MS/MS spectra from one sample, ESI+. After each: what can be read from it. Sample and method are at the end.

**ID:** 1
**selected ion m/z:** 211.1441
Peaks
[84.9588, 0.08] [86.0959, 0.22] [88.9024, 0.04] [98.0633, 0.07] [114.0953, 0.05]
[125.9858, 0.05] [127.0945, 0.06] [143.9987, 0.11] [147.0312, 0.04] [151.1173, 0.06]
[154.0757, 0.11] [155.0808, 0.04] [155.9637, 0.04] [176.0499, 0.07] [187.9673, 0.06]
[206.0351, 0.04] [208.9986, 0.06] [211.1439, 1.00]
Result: Likely formula C11H18N2O2 ([M+H]+, ion C11H19N2O2+). RT = 5.9 min

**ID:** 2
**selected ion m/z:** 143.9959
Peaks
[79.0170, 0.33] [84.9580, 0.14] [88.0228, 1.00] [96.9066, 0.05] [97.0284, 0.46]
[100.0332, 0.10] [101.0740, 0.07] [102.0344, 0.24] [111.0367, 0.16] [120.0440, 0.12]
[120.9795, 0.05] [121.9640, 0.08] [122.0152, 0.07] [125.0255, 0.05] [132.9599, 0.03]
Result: By mass alone: 79.0170 C5H3O+. RT = 5.4 min

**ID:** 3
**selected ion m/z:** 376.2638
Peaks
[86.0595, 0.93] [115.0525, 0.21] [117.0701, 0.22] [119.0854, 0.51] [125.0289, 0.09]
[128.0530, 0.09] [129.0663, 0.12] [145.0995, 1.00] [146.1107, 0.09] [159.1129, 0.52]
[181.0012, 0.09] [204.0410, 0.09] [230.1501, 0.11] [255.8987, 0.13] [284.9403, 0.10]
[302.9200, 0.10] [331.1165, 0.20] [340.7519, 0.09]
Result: Likely formula C26H33NO ([M+H]+, ion C26H34NO+). A better scan would help confirm this. RT = 5.8 min.
Annotated peaks: 145.0995 C11H13+ | 119.0854 C9H11+ | 117.0701 C9H9+ | 115.0525 C9H7+ | 86.0595 C4H8NO+

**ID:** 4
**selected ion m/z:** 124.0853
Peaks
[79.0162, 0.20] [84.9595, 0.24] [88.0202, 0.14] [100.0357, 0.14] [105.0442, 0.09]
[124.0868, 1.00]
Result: Reads as inorganic or metal-containing ion. A better scan would help confirm this. RT = 6.1 min

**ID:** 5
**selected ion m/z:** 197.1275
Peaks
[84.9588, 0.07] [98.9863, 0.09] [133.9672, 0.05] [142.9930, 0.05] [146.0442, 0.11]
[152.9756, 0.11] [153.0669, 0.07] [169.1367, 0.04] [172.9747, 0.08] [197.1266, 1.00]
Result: Best ion formula, uncertain: C10H17N2O2+. A better scan would help confirm this. RT = 5.6 min

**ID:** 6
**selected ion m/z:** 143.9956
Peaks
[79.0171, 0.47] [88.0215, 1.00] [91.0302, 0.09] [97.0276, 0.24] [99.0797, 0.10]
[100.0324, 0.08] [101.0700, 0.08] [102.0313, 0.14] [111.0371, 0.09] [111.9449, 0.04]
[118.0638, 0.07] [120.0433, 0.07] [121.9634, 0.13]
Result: By mass alone: 79.0171 C5H3O+. RT = 6.0 min

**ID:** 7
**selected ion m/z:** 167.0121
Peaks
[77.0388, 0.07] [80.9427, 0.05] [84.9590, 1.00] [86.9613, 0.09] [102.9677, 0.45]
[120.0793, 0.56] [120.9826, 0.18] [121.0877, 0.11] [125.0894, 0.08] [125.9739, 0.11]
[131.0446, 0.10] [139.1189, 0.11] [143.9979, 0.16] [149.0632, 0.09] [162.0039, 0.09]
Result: Likely calcium adduct ion: CaC5H7N2O2+. RT = 6.1 min

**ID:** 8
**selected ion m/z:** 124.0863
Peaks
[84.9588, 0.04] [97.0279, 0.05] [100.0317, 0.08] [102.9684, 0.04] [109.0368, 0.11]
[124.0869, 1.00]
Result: Ion formula C6H10N3+; adduct and structure open. A better scan would help confirm this. RT = 6.0 min

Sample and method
Study organism: Homo sapiens
MS platform: maXis
Extract: SPE, 100% methanol elution
Medium: tryptic soy broth
Strain: Propionibacterium acnes HL027PA2
Method: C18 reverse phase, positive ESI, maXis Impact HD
Material: culture supernatant
Setting: anaerobic
Dataset: HMP cultures full set
Keywords: bacteria, cultures, gut
MassIVE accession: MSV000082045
